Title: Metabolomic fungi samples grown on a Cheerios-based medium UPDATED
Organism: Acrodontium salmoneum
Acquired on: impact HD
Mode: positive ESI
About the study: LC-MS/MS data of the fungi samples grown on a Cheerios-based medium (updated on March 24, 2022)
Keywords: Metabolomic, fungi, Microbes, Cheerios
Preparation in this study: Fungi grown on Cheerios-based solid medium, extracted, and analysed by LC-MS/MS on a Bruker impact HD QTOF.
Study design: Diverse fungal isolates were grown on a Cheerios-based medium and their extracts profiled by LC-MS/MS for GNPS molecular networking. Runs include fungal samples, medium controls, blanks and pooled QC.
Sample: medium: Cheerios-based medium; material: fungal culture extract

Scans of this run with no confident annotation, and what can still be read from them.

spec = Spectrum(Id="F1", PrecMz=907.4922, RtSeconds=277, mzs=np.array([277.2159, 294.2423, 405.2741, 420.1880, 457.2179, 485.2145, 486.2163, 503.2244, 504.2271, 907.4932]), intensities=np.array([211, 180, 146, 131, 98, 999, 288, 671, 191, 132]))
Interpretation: [M+H]+ of C46H66N8O11; probably Aselacin C, CCCCCC=CC=CC(=O)CCCCCCCC(=O)NC(CCC(N)=O)C(=O)NC1C(=O)NCCC(=O)NC(Cc2c[nH]c3ccccc23)C(=O)NC(CO)C(=O)NCC(=O)OC1C or a near isomer. Likely class: Peptidomimetics.
Chance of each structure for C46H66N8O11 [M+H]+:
- Aselacin C, CCCCCC=CC=CC(=O)CCCCCCCC(=O)NC(CCC(N)=O)C(=O)NC1C(=O)NCCC(=O)NC(Cc2c[nH]c3ccccc23)C(=O)NC(CO)C(=O)NCC(=O)OC1C, p=0.73
- something else, p=0.27
Assigned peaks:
- 907.4932 C46H67N8O11+ (precursor)
- 294.2423 C18H32NO2+
- 277.2159 C18H29O2+

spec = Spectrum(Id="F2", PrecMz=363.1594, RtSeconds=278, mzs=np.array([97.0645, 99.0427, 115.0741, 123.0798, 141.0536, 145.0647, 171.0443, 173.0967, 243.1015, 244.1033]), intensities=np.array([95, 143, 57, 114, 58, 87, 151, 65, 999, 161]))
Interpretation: Small ions: 141.0536 C7H9O3+, 97.0645 C6H9O+. No confident formula. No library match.

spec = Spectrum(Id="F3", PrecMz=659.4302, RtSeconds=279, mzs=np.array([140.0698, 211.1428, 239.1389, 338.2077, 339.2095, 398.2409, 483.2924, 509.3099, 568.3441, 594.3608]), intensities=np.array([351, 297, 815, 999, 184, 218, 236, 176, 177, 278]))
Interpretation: Best ion formula, uncertain: C40H60NaO6+. This scan alone may not settle the call.
Assigned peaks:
- 398.2409 C23H35NaO4+•
- 338.2077 C19H30O5+•
- 239.1389 C15H20NaO+

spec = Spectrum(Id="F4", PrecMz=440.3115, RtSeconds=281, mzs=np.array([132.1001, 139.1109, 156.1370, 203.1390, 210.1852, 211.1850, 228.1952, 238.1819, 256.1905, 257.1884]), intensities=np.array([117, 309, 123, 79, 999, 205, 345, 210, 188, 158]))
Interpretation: Best ion formula, uncertain: C23H42N3O5+. This ion alone may not settle the call.

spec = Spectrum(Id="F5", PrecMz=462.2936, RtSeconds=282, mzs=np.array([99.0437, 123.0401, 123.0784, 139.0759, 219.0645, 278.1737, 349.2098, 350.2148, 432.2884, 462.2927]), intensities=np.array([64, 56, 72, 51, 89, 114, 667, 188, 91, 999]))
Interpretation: Best ion formula, uncertain: C23H41N3NaO5+. This scan alone may not settle the call.
Chance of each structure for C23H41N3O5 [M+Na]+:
- CCC(C)C1NC(=O)C(C(C)C)NC(=O)CCCCCCCC(=O)NCCCOC1=O, p=0.14
- CCC(C)C1NC(=O)C(C(C)C)NC(=O)CCCCCCCC(=O)NC(C)COC1=O, p=0.10
- Beauveriolide VI, CCCCC(C)C1CC(=O)NC(C(C)C)C(=O)NC(C)C(=O)NC(CC(C)C)C(=O)O1, p=0.10
- Beauveriolide V, CCCCC(C)C1CC(=O)NC(C(C)C)C(=O)NC(C)C(=O)NC(C(C)CC)C(=O)O1, p=0.06
- something else, p=0.60
Assigned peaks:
- 462.2927 C23H41N3NaO5+ (precursor)
- 349.2098 C19H29N2O4+
- 278.1737 C16H24NO3+
- 219.0645 C12H11O4+
- 99.0437 C5H7O2+

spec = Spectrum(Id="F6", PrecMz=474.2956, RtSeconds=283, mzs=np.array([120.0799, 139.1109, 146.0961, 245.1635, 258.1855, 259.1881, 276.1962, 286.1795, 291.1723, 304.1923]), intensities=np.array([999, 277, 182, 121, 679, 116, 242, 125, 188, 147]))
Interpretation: [M+H]+ of C26H39N3O5; a weak lead is Beauveriolide VII, CCCCC(C)C1CC(=O)NC(Cc2ccccc2)C(=O)NC(C)C(=O)NC(C(C)C)C(=O)O1 or something close to it. Likely class: Peptidomimetics.
Chance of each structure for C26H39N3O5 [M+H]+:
- Beauveriolide VII, CCCCC(C)C1CC(=O)NC(Cc2ccccc2)C(=O)NC(C)C(=O)NC(C(C)C)C(=O)O1, p=0.60
- something else, p=0.40
Assigned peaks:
- 286.1795 C18H24NO2+
- 245.1635 C15H21N2O+
- 146.0961 C10H12N+
- 139.1109 C9H15O+
- 120.0799 C8H10N+

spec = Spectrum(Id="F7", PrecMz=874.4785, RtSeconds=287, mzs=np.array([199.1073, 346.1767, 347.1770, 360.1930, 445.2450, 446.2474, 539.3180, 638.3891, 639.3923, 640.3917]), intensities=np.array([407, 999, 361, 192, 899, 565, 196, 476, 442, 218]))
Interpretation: No confident formula. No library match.

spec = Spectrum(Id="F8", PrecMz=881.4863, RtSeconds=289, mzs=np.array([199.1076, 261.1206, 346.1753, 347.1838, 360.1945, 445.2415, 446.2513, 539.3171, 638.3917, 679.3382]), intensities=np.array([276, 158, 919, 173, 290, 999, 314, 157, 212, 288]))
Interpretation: No confident formula. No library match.

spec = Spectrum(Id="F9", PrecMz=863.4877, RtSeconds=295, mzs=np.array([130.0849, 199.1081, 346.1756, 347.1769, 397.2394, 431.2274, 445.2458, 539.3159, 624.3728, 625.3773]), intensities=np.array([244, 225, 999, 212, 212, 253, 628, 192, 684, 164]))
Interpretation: No confident formula. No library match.

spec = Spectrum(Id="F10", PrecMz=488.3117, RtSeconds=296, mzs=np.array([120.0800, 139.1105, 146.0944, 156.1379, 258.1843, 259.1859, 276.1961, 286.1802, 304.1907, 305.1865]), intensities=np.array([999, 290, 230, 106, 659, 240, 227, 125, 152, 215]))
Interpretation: Small ions: 156.1379 C9H18NO+, 120.0800 C8H10N+. No confident formula. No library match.

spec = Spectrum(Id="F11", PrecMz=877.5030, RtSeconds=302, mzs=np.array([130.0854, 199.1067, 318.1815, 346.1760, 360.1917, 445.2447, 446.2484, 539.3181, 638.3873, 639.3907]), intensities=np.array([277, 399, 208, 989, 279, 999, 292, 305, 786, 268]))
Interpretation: Small ions: 130.0854 C6H12NO2+. No confident formula. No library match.

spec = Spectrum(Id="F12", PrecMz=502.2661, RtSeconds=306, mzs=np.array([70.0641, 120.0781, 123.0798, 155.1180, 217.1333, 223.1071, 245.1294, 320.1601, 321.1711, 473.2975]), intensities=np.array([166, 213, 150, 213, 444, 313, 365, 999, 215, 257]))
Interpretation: Small ions: 70.0641 C4H8N+. No confident formula. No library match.

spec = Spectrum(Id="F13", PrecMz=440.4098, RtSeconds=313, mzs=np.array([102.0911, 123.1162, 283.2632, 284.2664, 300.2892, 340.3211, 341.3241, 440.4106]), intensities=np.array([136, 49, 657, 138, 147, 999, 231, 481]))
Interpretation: Best ion formula, uncertain: C27H54NO3+. This scan alone may not settle the call.

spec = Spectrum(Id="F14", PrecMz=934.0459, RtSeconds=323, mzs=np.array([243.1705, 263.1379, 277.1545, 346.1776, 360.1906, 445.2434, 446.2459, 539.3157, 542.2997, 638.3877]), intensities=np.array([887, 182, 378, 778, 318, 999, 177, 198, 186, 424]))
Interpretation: No confident formula. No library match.

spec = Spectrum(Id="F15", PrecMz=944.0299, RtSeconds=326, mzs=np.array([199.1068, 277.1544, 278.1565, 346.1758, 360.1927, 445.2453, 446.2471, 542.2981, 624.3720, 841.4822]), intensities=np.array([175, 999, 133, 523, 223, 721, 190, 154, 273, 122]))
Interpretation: No confident formula. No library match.

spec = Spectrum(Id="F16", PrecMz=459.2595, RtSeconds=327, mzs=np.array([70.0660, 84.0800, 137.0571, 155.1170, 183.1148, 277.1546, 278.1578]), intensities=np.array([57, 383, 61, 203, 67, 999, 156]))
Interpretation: Likely formula C24H34N4O5 ([M+H]+, ion C24H35N4O5+).

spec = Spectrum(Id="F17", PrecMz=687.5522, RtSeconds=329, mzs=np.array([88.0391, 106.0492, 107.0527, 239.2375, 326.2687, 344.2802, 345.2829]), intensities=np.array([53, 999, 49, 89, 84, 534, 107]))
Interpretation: Possibly a dimer of the ion at 344.2802. Small ions: 106.0492 C3H8NO3+, 88.0391 C3H6NO2+. No confident formula. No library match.

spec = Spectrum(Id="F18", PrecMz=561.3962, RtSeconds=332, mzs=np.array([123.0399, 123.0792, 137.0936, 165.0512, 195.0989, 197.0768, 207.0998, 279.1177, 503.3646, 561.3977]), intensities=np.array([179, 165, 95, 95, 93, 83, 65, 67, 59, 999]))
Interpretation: No confident formula. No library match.

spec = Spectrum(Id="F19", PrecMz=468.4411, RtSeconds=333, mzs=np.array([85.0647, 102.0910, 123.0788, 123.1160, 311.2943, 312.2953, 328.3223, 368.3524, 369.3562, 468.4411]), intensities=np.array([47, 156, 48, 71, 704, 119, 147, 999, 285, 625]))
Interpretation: Best ion formula, uncertain: C29H58NO3+. This scan alone may not settle the call.

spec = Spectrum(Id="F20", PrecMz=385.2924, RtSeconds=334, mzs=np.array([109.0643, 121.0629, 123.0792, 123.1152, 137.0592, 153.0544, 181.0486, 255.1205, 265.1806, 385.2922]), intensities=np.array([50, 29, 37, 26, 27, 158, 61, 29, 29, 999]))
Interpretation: Small ions: 153.0544 C8H9O3+, 137.0592 C8H9O2+, 109.0643 C7H9O+. No confident formula. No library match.

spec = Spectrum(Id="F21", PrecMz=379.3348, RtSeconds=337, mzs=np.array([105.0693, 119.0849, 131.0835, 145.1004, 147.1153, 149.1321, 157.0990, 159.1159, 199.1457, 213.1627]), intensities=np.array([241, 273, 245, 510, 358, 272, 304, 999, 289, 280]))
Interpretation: Best ion formula, uncertain: C28H43+.
Assigned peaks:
- 213.1627 C16H21+
- 159.1159 C12H15+
- 149.1321 C11H17+
- 147.1153 C11H15+
- 145.1004 C11H13+
- 119.0849 C9H11+
- 105.0693 C8H9+

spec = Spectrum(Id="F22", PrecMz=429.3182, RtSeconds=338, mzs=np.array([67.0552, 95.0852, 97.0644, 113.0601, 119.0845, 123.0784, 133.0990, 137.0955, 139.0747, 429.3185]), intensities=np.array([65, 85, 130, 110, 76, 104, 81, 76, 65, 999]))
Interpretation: Small ions: 137.0955 C9H13O+, 119.0845 C9H11+, 97.0644 C6H9O+, 95.0852 C7H11+. No confident formula. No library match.

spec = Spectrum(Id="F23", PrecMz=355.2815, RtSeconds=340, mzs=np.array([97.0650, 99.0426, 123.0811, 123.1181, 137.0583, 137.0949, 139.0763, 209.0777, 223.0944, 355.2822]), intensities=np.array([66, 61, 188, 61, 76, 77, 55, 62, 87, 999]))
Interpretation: No confident formula. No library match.

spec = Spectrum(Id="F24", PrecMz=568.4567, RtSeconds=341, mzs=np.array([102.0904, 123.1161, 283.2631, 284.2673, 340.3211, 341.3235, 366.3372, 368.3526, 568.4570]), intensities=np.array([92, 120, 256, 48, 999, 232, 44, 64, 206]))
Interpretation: Best ion formula, uncertain: C33H62NO6+. This scan alone may not settle the call.

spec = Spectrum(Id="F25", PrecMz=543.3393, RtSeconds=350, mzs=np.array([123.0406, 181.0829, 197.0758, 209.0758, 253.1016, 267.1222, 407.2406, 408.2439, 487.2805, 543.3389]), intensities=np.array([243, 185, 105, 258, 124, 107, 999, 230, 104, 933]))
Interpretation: No confident formula. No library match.

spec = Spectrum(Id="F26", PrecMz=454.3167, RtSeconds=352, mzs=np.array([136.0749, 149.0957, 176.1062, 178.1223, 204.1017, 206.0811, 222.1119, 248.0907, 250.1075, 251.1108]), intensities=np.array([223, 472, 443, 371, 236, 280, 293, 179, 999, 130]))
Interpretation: Best ion formula, uncertain: C25H44NO6+. This ion alone may not settle the call.
Assigned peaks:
- 248.0907 C13H14NO4+
- 222.1119 C12H16NO3+
- 204.1017 C12H14NO2+
- 178.1223 C11H16NO+
- 176.1062 C11H14NO+
- 149.0957 C10H13O+
- 136.0749 C8H10NO+

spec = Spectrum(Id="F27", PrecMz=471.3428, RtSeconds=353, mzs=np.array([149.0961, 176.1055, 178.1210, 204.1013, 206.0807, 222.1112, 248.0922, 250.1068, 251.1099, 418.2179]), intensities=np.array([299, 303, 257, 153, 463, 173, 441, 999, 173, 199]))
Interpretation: Best ion formula, uncertain: C25H47N2O6+. This ion alone may not settle the call.
Assigned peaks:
- 250.1068 C13H16NO4+
- 222.1112 C12H16NO3+
- 206.0807 C11H12NO3+
- 204.1013 C12H14NO2+
- 178.1210 C11H16NO+
- 176.1055 C11H14NO+
- 149.0961 C10H13O+

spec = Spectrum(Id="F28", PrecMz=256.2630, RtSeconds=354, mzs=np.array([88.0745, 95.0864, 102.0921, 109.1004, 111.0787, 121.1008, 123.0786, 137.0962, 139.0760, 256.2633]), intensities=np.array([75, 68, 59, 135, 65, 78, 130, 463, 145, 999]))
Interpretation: Composition C16H34NO+; not identified further. This scan alone may not settle the call.

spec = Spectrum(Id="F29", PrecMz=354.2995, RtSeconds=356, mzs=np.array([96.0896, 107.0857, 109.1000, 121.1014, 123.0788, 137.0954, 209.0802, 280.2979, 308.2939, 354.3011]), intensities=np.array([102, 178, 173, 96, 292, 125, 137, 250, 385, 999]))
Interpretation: Losses from the precursor: C2H2O3 to 280.2979. Small ions: 137.0954 C9H13O+, 109.1000 C8H13+, 107.0857 C8H11+. No confident formula. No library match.

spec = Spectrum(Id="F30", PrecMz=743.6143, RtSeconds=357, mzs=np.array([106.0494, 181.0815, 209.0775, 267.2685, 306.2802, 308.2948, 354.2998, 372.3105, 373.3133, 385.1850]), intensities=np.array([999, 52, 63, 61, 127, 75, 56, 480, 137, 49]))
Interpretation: Likely formula C21H41NO4 ([2M+H]+, ion C42H83N2O8+). This ion alone may not settle the call.
Assigned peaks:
- 385.1850 C19H29O8+
- 372.3105 C24H40N2O+•
- 354.2998 C21H40NO3+
- 181.0815 C5H13N2O5+
- 106.0494 C3H8NO3+

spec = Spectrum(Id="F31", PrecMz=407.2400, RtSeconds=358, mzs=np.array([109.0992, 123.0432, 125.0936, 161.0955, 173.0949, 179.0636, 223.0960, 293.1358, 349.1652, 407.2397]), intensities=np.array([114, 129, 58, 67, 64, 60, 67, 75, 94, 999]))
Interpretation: Best ion formula, uncertain: C21H36NaO6+.

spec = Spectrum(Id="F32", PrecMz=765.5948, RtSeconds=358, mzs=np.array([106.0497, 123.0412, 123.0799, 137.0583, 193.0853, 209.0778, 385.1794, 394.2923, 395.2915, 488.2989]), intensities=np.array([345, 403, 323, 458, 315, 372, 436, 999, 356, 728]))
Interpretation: Small ions: 106.0497 C3H8NO3+. No confident formula. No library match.

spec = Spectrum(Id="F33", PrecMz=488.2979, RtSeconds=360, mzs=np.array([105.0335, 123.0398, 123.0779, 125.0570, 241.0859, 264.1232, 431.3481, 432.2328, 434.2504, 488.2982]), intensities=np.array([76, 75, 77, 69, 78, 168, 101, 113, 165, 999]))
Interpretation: Best ion formula, uncertain: C26H43NNaO6+.

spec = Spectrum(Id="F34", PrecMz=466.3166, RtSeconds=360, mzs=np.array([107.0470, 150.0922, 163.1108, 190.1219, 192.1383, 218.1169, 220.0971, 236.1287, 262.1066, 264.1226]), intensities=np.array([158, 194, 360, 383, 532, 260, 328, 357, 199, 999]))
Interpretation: Best ion formula, uncertain: C26H44NO6+.
Assigned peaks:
- 264.1226 C14H18NO4+
- 218.1169 C13H16NO2+
- 190.1219 C12H16NO+
- 163.1108 C11H15O+
